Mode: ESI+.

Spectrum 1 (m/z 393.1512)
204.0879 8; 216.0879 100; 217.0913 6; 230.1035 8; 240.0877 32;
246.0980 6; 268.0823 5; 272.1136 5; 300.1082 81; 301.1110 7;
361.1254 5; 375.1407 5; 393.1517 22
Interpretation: [M+H]+ of C16H20N6O6; best candidate, uncertain: COC(=O)NC(C(=O)OC)C(O)Cc1c(C)nc2n(C)c3nc[nH]c3c(=O)n12. Likely class: Carboxylic acids and derivatives. (p = 0.67). RT = 2.5 min.
Assigned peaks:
- 393.1517 C16H21N6O6+ precursor
- 375.1407 C16H19N6O5+
- 361.1254 C15H17N6O5+
- 300.1082 C14H14N5O3+
- 240.0877 C12H10N5O+
- 230.1035 C11H12N5O+
- 216.0879 C10H10N5O+
- 204.0879 C9H10N5O+
Ranked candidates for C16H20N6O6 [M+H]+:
- 0.67 COC(=O)NC(C(=O)OC)C(O)Cc1c(C)nc2n(C)c3nc[nH]c3c(=O)n12
- 0.03 COC(=O)NC(CC(O)c1c(C)nc2n(C)c3nc[nH]c3c(=O)n12)C(=O)OC (in silico)
- 0.30 none of these

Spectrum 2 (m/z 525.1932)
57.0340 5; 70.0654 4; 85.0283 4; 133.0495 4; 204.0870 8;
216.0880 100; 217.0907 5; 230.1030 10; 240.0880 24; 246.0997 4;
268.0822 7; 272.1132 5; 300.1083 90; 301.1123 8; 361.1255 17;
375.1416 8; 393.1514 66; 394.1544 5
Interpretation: [M+H]+ of C21H28N6O10; best candidate, uncertain: COC(=O)NC(C(=O)OC)C(O)Cc1c(C)nc2n(C)c3c(ncn3C3OC(CO)C(O)C3O)c(=O)n12. (p = 0.59). RT = 2.5 min.
Assigned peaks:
- 393.1514 C16H21N6O6+
- 375.1416 C16H19N6O5+
- 361.1255 C15H17N6O5+
- 240.0880 C12H10N5O+
- 216.0880 C10H10N5O+
- 133.0495 C5H9O4+
- 85.0283 C4H5O2+
- 70.0654 C4H8N+
- 57.0340 C3H5O+
Ranked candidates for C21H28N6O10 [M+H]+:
- 0.59 COC(=O)NC(C(=O)OC)C(O)Cc1c(C)nc2n(C)c3c(ncn3C3OC(CO)C(O)C3O)c(=O)n12
- 0.41 none of these

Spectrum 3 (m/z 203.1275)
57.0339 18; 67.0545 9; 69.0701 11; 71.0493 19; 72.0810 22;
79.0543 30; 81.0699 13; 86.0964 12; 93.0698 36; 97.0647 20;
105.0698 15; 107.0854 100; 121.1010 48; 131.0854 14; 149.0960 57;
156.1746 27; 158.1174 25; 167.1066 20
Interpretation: Losses from the precursor: 2 H2O to 167.1066, 3 H2O to 149.0960. Low-mass fragments fit 158.1174 C8H16NO2+, 97.0647 C6H9O+, 86.0964 C5H12N+, 81.0699 C6H9+, 72.0810 C4H10N+, 71.0493 C4H7O+, 69.0701 C5H9+, 67.0545 C5H7+, 57.0339 C3H5O+. No confident formula. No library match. RT = 2.5 min

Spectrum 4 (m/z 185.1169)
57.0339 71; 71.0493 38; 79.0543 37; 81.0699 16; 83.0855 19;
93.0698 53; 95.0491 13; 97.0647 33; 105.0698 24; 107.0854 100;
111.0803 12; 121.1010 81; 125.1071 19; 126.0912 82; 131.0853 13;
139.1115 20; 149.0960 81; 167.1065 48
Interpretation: Ion C10H17O3+, likely [M+H]+ of C10H16O3; structure open. (p = 0.78). RT = 2.5 min.
Assigned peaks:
- 167.1065 C10H15O2+
- 149.0960 C10H13O+
- 139.1115 C9H15O+
- 131.0853 C10H11+
- 121.1010 C9H13+
- 111.0803 C7H11O+
- 107.0854 C8H11+
- 105.0698 C8H9+
- 97.0647 C6H9O+
- 95.0491 C6H7O+
- 93.0698 C7H9+
- 83.0855 C6H11+
- 81.0699 C6H9+
- 79.0543 C6H7+
- 71.0493 C4H7O+
- 57.0339 C3H5O+

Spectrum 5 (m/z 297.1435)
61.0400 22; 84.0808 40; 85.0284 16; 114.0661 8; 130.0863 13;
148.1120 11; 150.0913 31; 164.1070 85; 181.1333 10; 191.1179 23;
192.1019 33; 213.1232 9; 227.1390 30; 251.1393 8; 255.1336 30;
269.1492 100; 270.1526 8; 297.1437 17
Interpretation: Best ion formula, uncertain: C14H21N2O5+. A better scan would help confirm this. (p = 0.70). RT = 2.5 min.
Assigned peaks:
- 297.1437 C14H21N2O5+ precursor
- 269.1492 C13H21N2O4+
- 255.1336 C12H19N2O4+
- 251.1393 C13H19N2O3+
- 227.1390 C11H19N2O3+
- 213.1232 C10H17N2O3+
- 192.1019 C11H14NO2+
- 191.1179 C11H15N2O+
- 181.1333 C10H17N2O+
- 164.1070 C10H14NO+
- 150.0913 C9H12NO+
- 148.1120 C10H14N+
- 130.0863 C6H12NO2+
- 85.0284 C4H5O2+
- 84.0808 C5H10N+

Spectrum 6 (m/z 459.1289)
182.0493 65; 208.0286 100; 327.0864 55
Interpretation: Likely CSc1nc(NC(=O)NC(C(=O)O)C(C)O)c2ncn(C3OC(CO)C(O)C3O)c2n1 (C16H22N6O8S, [M+H]+). (p = 0.74). RT = 2.5 min.
Assigned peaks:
- 327.0864 C11H15N6O4S+ from *n1cnc2c(NC(=O)NC(C(=O)O)C(C)O)nc(SC)nc21
- 208.0286 C7H6N5OS+
- 182.0493 C6H8N5S+
Ranked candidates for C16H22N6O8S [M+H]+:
- 0.74 CSc1nc(NC(=O)NC(C(=O)O)C(C)O)c2ncn(C3OC(CO)C(O)C3O)c2n1
- 0.26 none of these

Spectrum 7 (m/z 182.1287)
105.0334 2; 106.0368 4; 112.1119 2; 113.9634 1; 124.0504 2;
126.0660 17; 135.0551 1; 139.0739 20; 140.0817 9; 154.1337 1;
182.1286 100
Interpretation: Ion C9H16N3O+, likely [M+H]+ of C9H15N3O; structure open. (p = 0.87). RT = 2.5 min.
Assigned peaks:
- 182.1286 C9H16N3O+ precursor
- 154.1337 C8H16N3+
- 140.0817 C6H10N3O+
- 139.0739 C6H9N3O+•
- 126.0660 C5H8N3O+
- 124.0504 C5H6N3O+
- 112.1119 C7H14N+

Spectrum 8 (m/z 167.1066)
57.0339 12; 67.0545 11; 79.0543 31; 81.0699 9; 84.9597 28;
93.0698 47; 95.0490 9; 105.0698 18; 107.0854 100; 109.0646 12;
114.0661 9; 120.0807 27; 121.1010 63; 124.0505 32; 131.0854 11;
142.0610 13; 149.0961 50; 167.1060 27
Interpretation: Losses from the precursor: H2O to 149.0961, 2 H2O to 131.0854, CH2O2 to 121.1010, C2H4O2 to 107.0854. Candidate ion formulas, none certain: C10H15O2+ (score 0.92, explains 75%). Assuming C10H15O2+: main product ions: 149.0961 C10H13O+, 131.0854 C10H11+, 121.1010 C9H13+, 109.0646 C7H9O+, 107.0854 C8H11+, 105.0698 C8H9+, 95.0490 C6H7O+, 93.0698 C7H9+, 81.0699 C6H9+, 79.0543 C6H7+, 67.0545 C5H7+, 57.0339 C3H5O+. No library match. RT = 2.5 min

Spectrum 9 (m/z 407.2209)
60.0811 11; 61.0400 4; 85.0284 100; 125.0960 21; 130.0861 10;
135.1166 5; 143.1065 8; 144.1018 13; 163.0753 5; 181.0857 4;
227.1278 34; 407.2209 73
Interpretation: Ion C18H35N2O6S+, likely [M+H]+ of C18H34N2O6S; structure open. (p = 0.89). RT = 2.5 min.
Assigned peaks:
- 407.2209 C18H35N2O6S+ precursor
- 227.1278 C12H19O4+
- 181.0857 C10H13O3+
- 163.0753 C10H11O2+
- 144.1018 C7H14NO2+
- 143.1065 C8H15O2+
- 135.1166 C10H15+
- 130.0861 C6H12NO2+
- 125.0960 C8H13O+
- 85.0284 C4H5O2+
- 60.0811 C3H10N+
Ranked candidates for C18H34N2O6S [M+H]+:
- 0.19 CCCCCC(CC(=O)OC(CC(=O)[O-])C[N+](C)(C)C)SCC(N)C(=O)O (in silico)
- 0.81 none of these

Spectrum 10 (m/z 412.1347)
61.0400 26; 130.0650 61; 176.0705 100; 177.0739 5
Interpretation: Candidate ion formulas, none certain: C17H22N3O9+ (score 0.88, explains 100%). Top candidate: [M+H]+ of C17H21N3O9. Assuming C17H22N3O9+: fragment formulas: 176.0705 C10H10NO2+, 130.0650 C9H8N+. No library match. RT = 2.5 min

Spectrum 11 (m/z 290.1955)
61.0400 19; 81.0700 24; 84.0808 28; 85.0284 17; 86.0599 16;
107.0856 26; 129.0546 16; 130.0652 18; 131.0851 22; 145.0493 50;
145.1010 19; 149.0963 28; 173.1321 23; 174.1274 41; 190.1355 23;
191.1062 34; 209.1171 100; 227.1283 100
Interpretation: Best ion formula, uncertain: C14H28NO5+. (p = 0.63). RT = 2.5 min.
Assigned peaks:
- 227.1283 C12H19O4+
- 209.1171 C12H17O3+
- 191.1062 C12H15O2+
- 190.1355 C13H18O+•
- 174.1274 C12H16N+
- 173.1321 C13H17+
- 149.0963 C10H13O+
- 145.1010 C11H13+
- 145.0493 C6H9O4+
- 131.0851 C10H11+
- 129.0546 C6H9O3+
- 107.0856 C8H11+
- 85.0284 C4H5O2+
- 81.0700 C6H9+

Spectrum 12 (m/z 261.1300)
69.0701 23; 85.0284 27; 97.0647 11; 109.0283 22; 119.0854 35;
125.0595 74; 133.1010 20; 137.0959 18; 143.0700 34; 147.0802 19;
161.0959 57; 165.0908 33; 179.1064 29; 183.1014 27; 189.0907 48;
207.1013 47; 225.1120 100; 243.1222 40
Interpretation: Best ion formula, uncertain: C10H22NaO6+. This ion alone may not settle the call. (p = 0.73). RT = 2.6 min.
Assigned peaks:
- 183.1014 C10H15O3+
- 165.0908 C10H13O2+
- 143.0700 C7H11O3+
- 137.0959 C9H13O+
- 133.1010 C10H13+
- 125.0595 C7H9O2+
- 119.0854 C9H11+
- 109.0283 C6H5O2+
- 97.0647 C6H9O+
- 85.0284 C4H5O2+
- 69.0701 C5H9+

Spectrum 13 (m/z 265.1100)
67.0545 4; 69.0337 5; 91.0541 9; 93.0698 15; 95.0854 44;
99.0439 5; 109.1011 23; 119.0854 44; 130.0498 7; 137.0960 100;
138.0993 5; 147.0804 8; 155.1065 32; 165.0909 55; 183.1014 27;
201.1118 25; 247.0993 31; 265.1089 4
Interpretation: Losses from the precursor: H2O to 247.0993. Candidate ion formulas, none certain: C11H21O5S+ (score 0.79, explains 89%); C14H18ClN2O+ (score 0.21, explains 68%). Assuming C11H21O5S+: main product ions: 247.0993 C11H19O4S+, 201.1118 C10H17O4+, 183.1014 C10H15O3+, 165.0909 C10H13O2+, 155.1065 C9H15O2+, 147.0804 C10H11O+, 137.0960 C9H13O+, 119.0854 C9H11+, 109.1011 C8H13+, 99.0439 C5H7O2+, 95.0854 C7H11+, 93.0698 C7H9+, 91.0541 C7H7+, 69.0337 C4H5O+, 67.0545 C5H7+. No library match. RT = 2.6 min

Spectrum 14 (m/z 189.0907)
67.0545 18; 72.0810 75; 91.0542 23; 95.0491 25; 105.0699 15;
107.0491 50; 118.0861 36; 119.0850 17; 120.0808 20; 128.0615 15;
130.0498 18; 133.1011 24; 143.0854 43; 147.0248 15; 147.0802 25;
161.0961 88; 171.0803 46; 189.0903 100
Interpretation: Losses from the precursor: H2O to 171.0803, CO to 161.0961, C2H2O to 147.0802, CH2O2 to 143.0854. Low-mass fragments fit 143.0854 C11H11+, 133.1011 C10H13+, 120.0808 C8H10N+, 119.0850 C9H11+, 107.0491 C7H7O+, 105.0699 C8H9+, 95.0491 C6H7O+, 91.0542 C7H7+, 72.0810 C4H10N+, 67.0545 C5H7+. Often a marker: 120.0808 (phenylalanine immonium), 91.0542 (benzyl or tropylium); isomers are possible. No confident formula. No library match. RT = 2.6 min

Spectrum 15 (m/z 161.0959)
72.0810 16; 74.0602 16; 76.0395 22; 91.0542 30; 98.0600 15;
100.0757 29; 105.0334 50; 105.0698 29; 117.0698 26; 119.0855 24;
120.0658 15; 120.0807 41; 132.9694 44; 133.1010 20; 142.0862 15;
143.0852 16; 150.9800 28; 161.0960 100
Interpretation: Losses from the precursor: H2O to 143.0852, CO to 133.1010, C2H2O to 119.0855, C4H8 to 105.0334. Low-mass fragments fit 143.0852 C11H11+, 133.1010 C10H13+, 120.0807 C8H10N+, 119.0855 C9H11+, 117.0698 C9H9+, 105.0698 C8H9+, 91.0542 C7H7+. Often a marker: 120.0807 (phenylalanine immonium), 91.0542 (benzyl or tropylium); isomers are possible. No confident formula. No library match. RT = 2.6 min

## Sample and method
Organism: Homo sapiens
Acquired on: Q Exactive
Preparation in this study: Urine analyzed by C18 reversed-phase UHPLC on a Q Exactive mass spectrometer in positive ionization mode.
Method: C18 RP-UHPLC positive mode, Q Exactive
Material: urine
Clinical group: type 1 diabetes
Study: SEED Grants - - Urine
Repository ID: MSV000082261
